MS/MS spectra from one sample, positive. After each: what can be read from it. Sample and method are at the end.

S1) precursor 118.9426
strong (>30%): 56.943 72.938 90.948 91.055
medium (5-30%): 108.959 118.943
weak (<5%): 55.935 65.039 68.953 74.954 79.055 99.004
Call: Reads as iron adduct ion (FeCH3O3+). Retention 312 s.

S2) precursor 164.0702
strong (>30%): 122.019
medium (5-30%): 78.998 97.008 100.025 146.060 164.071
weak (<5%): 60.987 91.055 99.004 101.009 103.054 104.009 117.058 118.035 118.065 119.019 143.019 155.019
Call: Ion formula probably C9H10NO2+. Much of the strong signal is not assigned to this ion. Retention 366 s.

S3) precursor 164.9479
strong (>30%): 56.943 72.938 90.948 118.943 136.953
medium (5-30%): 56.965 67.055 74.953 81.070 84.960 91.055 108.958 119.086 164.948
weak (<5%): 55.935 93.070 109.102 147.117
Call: Reads as inorganic or metal-containing ion. Retention 312 s.

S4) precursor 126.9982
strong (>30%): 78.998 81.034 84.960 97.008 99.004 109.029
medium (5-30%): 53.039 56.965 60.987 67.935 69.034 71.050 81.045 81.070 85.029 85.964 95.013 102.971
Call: Mass differences fit CO to 99.004. No confident formula. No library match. Retention 315 s.

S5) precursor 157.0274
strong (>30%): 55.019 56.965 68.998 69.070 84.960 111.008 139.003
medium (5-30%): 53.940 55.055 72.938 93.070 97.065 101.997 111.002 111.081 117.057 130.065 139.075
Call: By mass alone: 55.019 C3H3O+. No confident formula. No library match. Retention 316 s.

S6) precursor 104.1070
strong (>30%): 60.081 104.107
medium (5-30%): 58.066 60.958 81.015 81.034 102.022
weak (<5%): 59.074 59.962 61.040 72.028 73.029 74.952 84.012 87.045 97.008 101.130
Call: Ion formula probably C5H14NO+. The call may need more than this one scan. Retention 446 s.

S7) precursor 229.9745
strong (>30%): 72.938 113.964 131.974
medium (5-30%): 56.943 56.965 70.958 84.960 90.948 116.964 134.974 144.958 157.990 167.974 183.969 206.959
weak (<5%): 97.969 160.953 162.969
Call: Reads as inorganic or metal-containing ion. Retention 241 s.

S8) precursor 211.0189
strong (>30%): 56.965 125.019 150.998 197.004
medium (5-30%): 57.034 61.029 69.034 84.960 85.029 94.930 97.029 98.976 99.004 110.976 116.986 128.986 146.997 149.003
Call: Mass differences fit C2H4O2 to 150.998, C3H2O3 to 125.019. By mass alone: 97.029 C5H5O2+, 85.029 C4H5O2+, 69.034 C4H5O+, 57.034 C3H5O+. Tentative formulas, best first: C6H12O4PS+ 0.11. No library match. Retention 237 s.

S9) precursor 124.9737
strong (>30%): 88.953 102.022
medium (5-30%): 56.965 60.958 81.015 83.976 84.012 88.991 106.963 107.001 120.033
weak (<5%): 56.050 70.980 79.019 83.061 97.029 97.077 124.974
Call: Mass differences fit H2O to 106.963, 2 H2O to 88.953, CH2O2 + H2O to 60.958. No confident formula. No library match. Retention 182 s.

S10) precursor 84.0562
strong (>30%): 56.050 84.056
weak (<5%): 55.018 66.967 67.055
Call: Ion C3H6N3+, likely [M+H]+ of C3H5N3; structure open. Retention 320 s.

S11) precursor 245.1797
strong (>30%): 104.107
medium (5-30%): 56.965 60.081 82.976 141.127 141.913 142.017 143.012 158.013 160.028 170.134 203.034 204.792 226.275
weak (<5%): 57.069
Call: By mass alone: 60.081 C3H10N+. No confident formula. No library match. Retention 195 s.

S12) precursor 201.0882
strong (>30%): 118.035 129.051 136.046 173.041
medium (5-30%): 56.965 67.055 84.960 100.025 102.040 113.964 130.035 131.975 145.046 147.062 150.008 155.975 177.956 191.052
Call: By mass alone: 67.055 C5H7+. No confident formula. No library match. Retention 191 s.

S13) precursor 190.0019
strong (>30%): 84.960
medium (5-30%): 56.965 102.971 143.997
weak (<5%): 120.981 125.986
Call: Reads as inorganic or metal-containing ion. Retention 183 s.

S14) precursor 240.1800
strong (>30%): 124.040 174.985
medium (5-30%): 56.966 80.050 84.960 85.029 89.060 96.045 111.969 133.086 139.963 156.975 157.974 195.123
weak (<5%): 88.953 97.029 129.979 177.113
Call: Ion formula probably C10H26NO5+. A better scan would help confirm this. Retention 367 s.

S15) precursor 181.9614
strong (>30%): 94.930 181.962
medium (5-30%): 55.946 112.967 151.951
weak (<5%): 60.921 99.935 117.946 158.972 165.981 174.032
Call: Reads as inorganic or metal-containing ion. Retention 188 s.

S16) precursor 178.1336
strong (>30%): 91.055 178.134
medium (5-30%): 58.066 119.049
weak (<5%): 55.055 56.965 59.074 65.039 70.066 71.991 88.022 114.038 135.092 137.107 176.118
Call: [M+H]+ of C10H15N3; a weak lead is Bethanidine, CN=C(NC)NCc1ccccc1 or something close to it. Retention 412 s.
Ranked candidates for C10H15N3 [M+H]+: Bethanidine, CN=C(NC)NCc1ccccc1 (21%) | not listed (79%)
Fragment ions: 178.134 C10H16N3+ (precursor) | 135.092 C8H11N2+ (loss of C2H5N) | 91.055 C7H7+ (loss of C3H9N3) | 58.066 C3H8N+

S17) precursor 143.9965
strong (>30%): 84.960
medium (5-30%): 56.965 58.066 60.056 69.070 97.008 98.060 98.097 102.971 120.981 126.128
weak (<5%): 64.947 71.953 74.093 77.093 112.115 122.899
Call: Reads as inorganic or metal-containing ion. Retention 366 s.

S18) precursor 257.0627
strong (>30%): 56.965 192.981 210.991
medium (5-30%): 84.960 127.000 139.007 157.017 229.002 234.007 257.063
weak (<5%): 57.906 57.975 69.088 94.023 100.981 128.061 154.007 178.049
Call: Reads as calcium adduct ion (CaC9H17N2O2S+). Retention 439 s.

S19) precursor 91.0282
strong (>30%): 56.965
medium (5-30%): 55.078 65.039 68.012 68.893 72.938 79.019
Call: No confident formula. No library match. Retention 241 s.

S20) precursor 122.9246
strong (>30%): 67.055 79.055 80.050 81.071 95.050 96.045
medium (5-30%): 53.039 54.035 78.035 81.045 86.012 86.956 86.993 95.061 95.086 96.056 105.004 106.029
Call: No confident formula. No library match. Retention 318 s.

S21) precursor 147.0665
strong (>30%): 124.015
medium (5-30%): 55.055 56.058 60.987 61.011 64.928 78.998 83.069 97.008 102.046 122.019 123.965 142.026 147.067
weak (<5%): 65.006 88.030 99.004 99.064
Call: Ion formula C6H12NOS+; adduct and structure open. The selected precursor is its M+1 isotope peak. Retention 383 s.

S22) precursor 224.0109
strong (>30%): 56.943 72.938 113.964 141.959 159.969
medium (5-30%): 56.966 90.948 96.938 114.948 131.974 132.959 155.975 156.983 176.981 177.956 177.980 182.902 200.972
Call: Reads as inorganic or metal-containing ion. Retention 416 s.

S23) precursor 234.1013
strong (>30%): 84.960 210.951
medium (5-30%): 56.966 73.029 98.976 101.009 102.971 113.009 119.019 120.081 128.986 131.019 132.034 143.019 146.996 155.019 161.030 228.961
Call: By mass alone: 73.029 C3H5O2+. No confident formula. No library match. Retention 371 s.

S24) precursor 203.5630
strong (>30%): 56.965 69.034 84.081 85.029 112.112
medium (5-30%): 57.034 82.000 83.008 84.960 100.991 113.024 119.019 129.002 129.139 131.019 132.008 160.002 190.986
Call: No confident formula. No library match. Retention 236 s.

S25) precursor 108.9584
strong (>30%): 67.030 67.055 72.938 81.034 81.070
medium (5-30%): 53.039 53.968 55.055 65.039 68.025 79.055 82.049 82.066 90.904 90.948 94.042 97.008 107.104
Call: Mass differences fit H2O to 90.948, 2 H2O to 72.938. No confident formula. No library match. Retention 318 s.

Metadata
Species: Arabidopsis thaliana
Mass spectrometer: Q Exactive
Run details: material: leaves; time: 3 h after wounding; treatment: wounding; genotype: wild type (Col); method: C18 reverse phase, positive ESI, Q Exactive; setting: far-red enriched light; extract: methanol-water (1:1)
Project: Athaliana WT mutant 0-6h positive mode
